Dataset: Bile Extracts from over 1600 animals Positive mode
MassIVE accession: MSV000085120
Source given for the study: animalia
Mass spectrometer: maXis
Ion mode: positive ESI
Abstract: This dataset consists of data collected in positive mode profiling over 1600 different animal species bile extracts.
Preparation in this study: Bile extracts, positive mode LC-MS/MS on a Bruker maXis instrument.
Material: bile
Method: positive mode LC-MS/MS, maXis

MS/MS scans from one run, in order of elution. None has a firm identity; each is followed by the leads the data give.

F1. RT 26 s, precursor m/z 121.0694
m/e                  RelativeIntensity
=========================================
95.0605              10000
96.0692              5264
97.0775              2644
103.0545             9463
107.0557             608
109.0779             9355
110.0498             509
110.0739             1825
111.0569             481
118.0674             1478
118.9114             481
Unknown.

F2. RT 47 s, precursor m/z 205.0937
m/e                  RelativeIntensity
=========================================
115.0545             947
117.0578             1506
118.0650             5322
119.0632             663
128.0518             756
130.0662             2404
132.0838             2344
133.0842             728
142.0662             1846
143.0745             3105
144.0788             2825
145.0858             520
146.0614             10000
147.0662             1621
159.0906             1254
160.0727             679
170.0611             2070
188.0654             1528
Fragments with one fitting formula: 130.0662 C9H8N+.

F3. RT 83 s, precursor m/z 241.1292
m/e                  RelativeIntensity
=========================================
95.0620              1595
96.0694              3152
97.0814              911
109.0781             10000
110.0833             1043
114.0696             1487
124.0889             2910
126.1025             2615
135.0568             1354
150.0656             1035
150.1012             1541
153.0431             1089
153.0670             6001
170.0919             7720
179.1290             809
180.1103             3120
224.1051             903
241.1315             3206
Mass differences fit C3H9NO2 to 150.0656. The ion is C10H17N4O3+.
